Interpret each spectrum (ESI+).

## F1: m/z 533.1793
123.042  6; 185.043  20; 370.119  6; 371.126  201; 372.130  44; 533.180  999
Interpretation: Tentative composition C28H30NaO9+. Observed at 17.2 min.
Annotated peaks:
185.043 = C6H10NaO5+
371.126 = C22H20NaO4+
533.180 = C28H30NaO9+ precursor

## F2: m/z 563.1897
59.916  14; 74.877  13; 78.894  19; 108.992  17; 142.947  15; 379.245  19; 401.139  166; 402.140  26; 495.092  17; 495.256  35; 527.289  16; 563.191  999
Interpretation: Tentative composition C29H32NaO10+. Observed at 17.2 min.
Annotated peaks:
401.139 = C23H22NaO5+
563.191 = C29H32NaO10+ precursor

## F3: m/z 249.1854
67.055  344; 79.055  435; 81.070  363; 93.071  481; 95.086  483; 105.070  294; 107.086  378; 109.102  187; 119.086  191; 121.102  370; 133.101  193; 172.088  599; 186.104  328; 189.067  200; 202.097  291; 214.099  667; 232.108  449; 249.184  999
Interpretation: Small ions: 121.102 C9H13+, 119.086 C9H11+, 109.102 C8H13+, 107.086 C8H11+, 105.070 C8H9+, 95.086 C7H11+, 93.071 C7H9+, 81.070 C6H9+, 79.055 C6H7+, 67.055 C5H7+. No formula scored well. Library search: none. Observed at 17.2 min.

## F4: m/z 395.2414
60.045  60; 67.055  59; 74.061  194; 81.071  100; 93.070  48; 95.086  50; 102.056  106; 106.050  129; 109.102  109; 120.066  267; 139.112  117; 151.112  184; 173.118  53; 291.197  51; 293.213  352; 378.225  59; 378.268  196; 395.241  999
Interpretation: Small ions: 173.118 C9H17O3+, 151.112 C10H15O+, 120.066 C4H10NO3+, 109.102 C8H13+, 106.050 C3H8NO3+, 102.056 C4H8NO2+, 95.086 C7H11+, 93.070 C7H9+, 81.071 C6H9+. No formula scored well. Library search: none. Observed at 17.2 min.

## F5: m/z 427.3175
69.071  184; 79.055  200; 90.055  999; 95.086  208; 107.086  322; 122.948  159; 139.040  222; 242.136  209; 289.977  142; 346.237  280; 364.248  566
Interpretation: Tentative composition C23H43N2O5+. Observed at 17.2 min.
Annotated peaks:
69.071 = C5H9+
79.055 = C6H7+
90.055 = C3H8NO2+
95.086 = C7H11+
107.086 = C8H11+
139.040 = C7H7O3+

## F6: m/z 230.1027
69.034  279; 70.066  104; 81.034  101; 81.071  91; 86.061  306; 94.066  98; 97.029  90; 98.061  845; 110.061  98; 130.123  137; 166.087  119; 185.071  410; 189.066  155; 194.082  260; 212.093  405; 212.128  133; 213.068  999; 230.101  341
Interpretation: Composition C10H16NO5+; not identified further. Observed at 17.2 min.
Annotated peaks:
69.034 = C4H5O+
70.066 = C4H8N+
81.034 = C5H5O+
81.071 = C6H9+
86.061 = C4H8NO+
94.066 = C6H8N+
97.029 = C5H5O2+
98.061 = C5H8NO+
110.061 = C6H8NO+
130.123 = C7H16NO+
166.087 = C9H12NO2+
194.082 = C10H12NO3+
212.093 = C10H14NO4+
230.101 = C10H16NO5+ precursor

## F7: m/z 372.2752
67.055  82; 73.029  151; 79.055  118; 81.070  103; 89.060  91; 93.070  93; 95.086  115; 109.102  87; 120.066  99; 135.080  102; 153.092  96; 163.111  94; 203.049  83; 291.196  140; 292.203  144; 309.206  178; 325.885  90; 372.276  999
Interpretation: Tentative composition C20H38NO5+. A better scan would help confirm this. Observed at 17.2 min.
Annotated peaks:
67.055 = C5H7+
73.029 = C3H5O2+
79.055 = C6H7+
81.070 = C6H9+
93.070 = C7H9+
95.086 = C7H11+
109.102 = C8H13+
120.066 = C4H10NO3+
135.080 = C9H11O+
153.092 = C9H13O2+
291.196 = C18H27O3+
372.276 = C20H38NO5+ precursor
Chance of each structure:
PGD1, CCCCCC(O)C=CC1C(=O)CC(O)C1CCCCCCC(=O)O as [M+NH4]+ 0.07
2-(pentadecanoylamino)pentanedioic acid, CCCCCCCCCCCCCCC(=O)NC(CCC(=O)O)C(=O)O as [M+H]+ (in silico) 0.04
not listed 0.89

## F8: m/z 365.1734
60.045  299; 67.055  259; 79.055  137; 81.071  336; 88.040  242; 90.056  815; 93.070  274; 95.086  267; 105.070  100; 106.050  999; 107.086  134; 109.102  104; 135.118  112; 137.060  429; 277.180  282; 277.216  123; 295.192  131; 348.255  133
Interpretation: Composition C18H30KO5+; not identified further. This ion alone may not settle the call. Observed at 17.2 min.

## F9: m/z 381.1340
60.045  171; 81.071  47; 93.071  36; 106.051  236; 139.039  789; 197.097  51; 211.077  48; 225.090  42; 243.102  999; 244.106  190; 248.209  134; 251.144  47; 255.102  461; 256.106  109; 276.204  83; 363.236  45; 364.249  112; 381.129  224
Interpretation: Small ions: 139.039 C7H7O3+, 106.051 C3H8NO3+. No formula scored well. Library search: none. Observed at 17.2 min.

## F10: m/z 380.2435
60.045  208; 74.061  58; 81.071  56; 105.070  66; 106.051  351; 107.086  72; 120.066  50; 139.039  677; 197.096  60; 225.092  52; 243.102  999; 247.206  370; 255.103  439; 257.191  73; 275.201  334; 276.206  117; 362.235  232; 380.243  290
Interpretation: Tentative composition C21H34NO5+. Observed at 17.3 min.

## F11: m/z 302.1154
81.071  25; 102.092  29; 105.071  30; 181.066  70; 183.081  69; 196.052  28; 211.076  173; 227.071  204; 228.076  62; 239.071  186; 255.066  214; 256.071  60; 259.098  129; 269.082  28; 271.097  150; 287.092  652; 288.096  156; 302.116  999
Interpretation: Reads as metal adduct ion. Observed at 17.3 min.

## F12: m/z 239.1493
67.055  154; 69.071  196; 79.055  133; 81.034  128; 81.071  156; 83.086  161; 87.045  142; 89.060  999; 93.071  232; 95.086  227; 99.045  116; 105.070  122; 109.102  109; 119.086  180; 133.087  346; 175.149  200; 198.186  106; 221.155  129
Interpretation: Ion C10H23O6+, likely [M+H]+ of C10H22O6; structure open. Observed at 17.3 min.
Annotated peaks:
67.055 = C5H7+
69.071 = C5H9+
79.055 = C6H7+
81.034 = C5H5O+
81.071 = C6H9+
83.086 = C6H11+
87.045 = C4H7O2+
89.060 = C4H9O2+
93.071 = C7H9+
95.086 = C7H11+
99.045 = C5H7O2+
105.070 = C8H9+
109.102 = C8H13+
119.086 = C9H11+
133.087 = C6H13O3+
Chance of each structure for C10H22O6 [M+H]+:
pentaethylene glycol, OCCOCCOCCOCCOCCO 0.19
not listed 0.81

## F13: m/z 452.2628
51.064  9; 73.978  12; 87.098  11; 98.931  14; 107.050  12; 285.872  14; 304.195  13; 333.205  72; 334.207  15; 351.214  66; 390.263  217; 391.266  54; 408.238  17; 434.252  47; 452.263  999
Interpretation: Tentative composition C22H39NNaO7+. This ion alone may not settle the call. Observed at 17.3 min.
Annotated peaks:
107.050 = C7H7O+
333.205 = C18H30NaO4+
390.263 = C21H37NNaO4+
408.238 = C20H35NNaO6+
452.263 = C22H39NNaO7+ precursor

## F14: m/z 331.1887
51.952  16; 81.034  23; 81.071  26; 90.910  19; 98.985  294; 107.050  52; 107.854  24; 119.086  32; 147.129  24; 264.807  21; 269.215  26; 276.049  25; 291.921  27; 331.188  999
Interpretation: Tentative composition C18H28NaO4+. Observed at 17.3 min.
Annotated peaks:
81.034 = C5H5O+
81.071 = C6H9+
107.050 = C7H7O+
119.086 = C9H11+
331.188 = C18H28NaO4+ precursor

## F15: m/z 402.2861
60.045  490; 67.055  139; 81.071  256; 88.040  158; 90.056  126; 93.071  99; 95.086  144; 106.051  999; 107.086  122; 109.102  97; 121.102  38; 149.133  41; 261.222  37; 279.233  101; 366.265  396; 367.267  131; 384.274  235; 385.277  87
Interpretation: Ion C21H40NO6+, likely [M+H]+ of C21H39NO6; structure open. Observed at 17.3 min.
Annotated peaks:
60.045 = C2H6NO+
67.055 = C5H7+
81.071 = C6H9+
88.040 = C3H6NO2+
90.056 = C3H8NO2+
93.071 = C7H9+
95.086 = C7H11+
106.051 = C3H8NO3+
107.086 = C8H11+
109.102 = C8H13+
149.133 = C11H17+
279.233 = C18H31O2+
366.265 = C21H36NO4+

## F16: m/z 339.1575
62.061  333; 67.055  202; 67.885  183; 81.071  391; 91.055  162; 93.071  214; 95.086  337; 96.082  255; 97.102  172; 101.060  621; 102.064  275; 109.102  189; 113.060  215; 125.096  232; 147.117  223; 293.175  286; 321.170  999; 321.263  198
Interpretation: Small ions: 125.096 C8H13O+, 113.060 C6H9O2+, 101.060 C5H9O2+, 96.082 C6H10N+, 95.086 C7H11+, 93.071 C7H9+, 91.055 C7H7+, 81.071 C6H9+, 67.055 C5H7+. Possible markers: 91.055 (benzyl or tropylium). No formula scored well. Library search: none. Observed at 17.3 min.

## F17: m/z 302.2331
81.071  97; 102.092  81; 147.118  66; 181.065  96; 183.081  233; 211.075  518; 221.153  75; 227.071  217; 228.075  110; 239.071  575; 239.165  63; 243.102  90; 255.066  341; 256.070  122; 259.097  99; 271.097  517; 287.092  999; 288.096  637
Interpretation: Small ions: 102.092 C5H12NO+, 81.071 C6H9+. No formula scored well. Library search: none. Observed at 17.3 min.

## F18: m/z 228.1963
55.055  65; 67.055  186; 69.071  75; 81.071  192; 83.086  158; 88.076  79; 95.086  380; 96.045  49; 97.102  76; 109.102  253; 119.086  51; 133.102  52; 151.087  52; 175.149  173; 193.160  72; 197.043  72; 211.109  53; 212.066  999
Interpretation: Composition C13H26NO2+; not identified further. Observed at 17.4 min.
Annotated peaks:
55.055 = C4H7+
67.055 = C5H7+
69.071 = C5H9+
81.071 = C6H9+
83.086 = C6H11+
88.076 = C4H10NO+
95.086 = C7H11+
96.045 = C5H6NO+
97.102 = C7H13+
109.102 = C8H13+
119.086 = C9H11+
133.102 = C10H13+
175.149 = C13H19+
193.160 = C13H21O+

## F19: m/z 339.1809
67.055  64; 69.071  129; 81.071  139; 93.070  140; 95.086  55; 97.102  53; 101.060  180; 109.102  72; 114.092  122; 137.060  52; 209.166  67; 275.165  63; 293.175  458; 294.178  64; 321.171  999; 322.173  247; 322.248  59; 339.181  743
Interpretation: Tentative composition C18H27O6+. The call may need more than this one scan. Observed at 17.4 min.
Annotated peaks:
67.055 = C5H7+
69.071 = C5H9+
81.071 = C6H9+
93.070 = C7H9+
95.086 = C7H11+
97.102 = C7H13+
101.060 = C5H9O2+
109.102 = C8H13+
137.060 = C8H9O2+
275.165 = C17H23O3+
293.175 = C17H25O4+
321.171 = C18H25O5+
339.181 = C18H27O6+ precursor
Chance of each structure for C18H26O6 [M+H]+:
bis(3-hydroxy-2,2-dimethylpropyl) benzene-1,4-dicarboxylate, CC(C)(CO)COC(=O)c1ccc(C(=O)OCC(C)(C)CO)cc1 0.18
bis(5-hydroxypentyl) benzene-1,4-dicarboxylate, O=C(OCCCCCO)c1ccc(C(=O)OCCCCCO)cc1 0.12
not listed 0.70

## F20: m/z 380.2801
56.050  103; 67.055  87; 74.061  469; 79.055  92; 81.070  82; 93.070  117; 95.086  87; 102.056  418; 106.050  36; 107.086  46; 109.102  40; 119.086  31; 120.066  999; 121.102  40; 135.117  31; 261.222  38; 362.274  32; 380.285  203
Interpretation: Ion C22H38NO4+, likely [M+H]+ of C22H37NO4; structure open. Class: Carboxylic acids and derivatives. Observed at 17.4 min.
Annotated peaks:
56.050 = C3H6N+
67.055 = C5H7+
74.061 = C3H8NO+
79.055 = C6H7+
81.070 = C6H9+
93.070 = C7H9+
95.086 = C7H11+
102.056 = C4H8NO2+
107.086 = C8H11+
109.102 = C8H13+
120.066 = C4H10NO3+
121.102 = C9H13+
380.285 = C22H38NO4+ precursor

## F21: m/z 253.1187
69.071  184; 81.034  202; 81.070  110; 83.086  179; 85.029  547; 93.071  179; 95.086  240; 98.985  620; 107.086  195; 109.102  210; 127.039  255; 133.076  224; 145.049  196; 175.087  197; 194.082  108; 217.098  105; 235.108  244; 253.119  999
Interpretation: Losses from the precursor: H2O to 235.108, 2 H2O to 217.098. Small ions: 133.076 C8H9N2+, 127.039 C6H7O3+, 109.102 C8H13+, 107.086 C8H11+, 95.086 C7H11+, 93.071 C7H9+, 85.029 C4H5O2+, 83.086 C6H11+, 81.070 C6H9+, 81.034 C5H5O+, 69.071 C5H9+. No formula scored well. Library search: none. Observed at 17.4 min.

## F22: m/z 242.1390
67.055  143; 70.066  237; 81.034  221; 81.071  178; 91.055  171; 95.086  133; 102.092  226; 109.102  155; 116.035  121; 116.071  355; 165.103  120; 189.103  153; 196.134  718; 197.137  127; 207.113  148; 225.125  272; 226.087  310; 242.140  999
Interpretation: Ion C12H20NO4+, likely [M+H]+ of C12H19NO4; structure open. Observed at 17.4 min.
Annotated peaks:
67.055 = C5H7+
70.066 = C4H8N+
81.034 = C5H5O+
81.071 = C6H9+
91.055 = C7H7+
95.086 = C7H11+
102.092 = C5H12NO+
109.102 = C8H13+
116.035 = C4H6NO3+
116.071 = C5H10NO2+
196.134 = C11H18NO2+
242.140 = C12H20NO4+ precursor

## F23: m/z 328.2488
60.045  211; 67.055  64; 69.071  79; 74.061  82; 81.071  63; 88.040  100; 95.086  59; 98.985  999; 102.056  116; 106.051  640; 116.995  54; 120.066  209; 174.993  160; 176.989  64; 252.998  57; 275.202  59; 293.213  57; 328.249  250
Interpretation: Ion C18H34NO4+, likely [M+H]+ of C18H33NO4; structure open. Class: Carboxylic acids and derivatives. Observed at 17.4 min.
Annotated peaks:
60.045 = C2H6NO+
67.055 = C5H7+
69.071 = C5H9+
74.061 = C3H8NO+
81.071 = C6H9+
88.040 = C3H6NO2+
95.086 = C7H11+
102.056 = C4H8NO2+
106.051 = C3H8NO3+
120.066 = C4H10NO3+
275.202 = C18H27O2+
293.213 = C18H29O3+
328.249 = C18H34NO4+ precursor

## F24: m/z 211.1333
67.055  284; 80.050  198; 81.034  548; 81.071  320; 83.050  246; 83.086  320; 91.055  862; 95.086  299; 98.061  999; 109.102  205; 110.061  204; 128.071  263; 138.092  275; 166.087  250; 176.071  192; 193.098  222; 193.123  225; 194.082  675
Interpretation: Ion C12H19O3+, likely [M+H]+ of C12H18O3; structure open. Observed at 17.4 min.
Annotated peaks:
67.055 = C5H7+
81.034 = C5H5O+
81.071 = C6H9+
83.050 = C5H7O+
83.086 = C6H11+
91.055 = C7H7+
95.086 = C7H11+
109.102 = C8H13+
193.123 = C12H17O2+

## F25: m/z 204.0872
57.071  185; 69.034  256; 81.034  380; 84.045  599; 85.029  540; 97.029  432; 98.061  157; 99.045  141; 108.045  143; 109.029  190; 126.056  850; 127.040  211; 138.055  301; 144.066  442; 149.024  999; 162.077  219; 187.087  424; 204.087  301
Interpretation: Composition C8H14NO5+; not identified further. Observed at 17.5 min.
Annotated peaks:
57.071 = C4H9+
69.034 = C4H5O+
81.034 = C5H5O+
84.045 = C4H6NO+
85.029 = C4H5O2+
97.029 = C5H5O2+
98.061 = C5H8NO+
99.045 = C5H7O2+
108.045 = C6H6NO+
109.029 = C6H5O2+
126.056 = C6H8NO2+
127.040 = C6H7O3+
138.055 = C7H8NO2+
144.066 = C6H10NO3+
162.077 = C6H12NO4+
204.087 = C8H14NO5+ precursor

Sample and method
Organism or sample type: Cyrtopodium glutiniferum
MS platform: Q Exactive Plus
Preparation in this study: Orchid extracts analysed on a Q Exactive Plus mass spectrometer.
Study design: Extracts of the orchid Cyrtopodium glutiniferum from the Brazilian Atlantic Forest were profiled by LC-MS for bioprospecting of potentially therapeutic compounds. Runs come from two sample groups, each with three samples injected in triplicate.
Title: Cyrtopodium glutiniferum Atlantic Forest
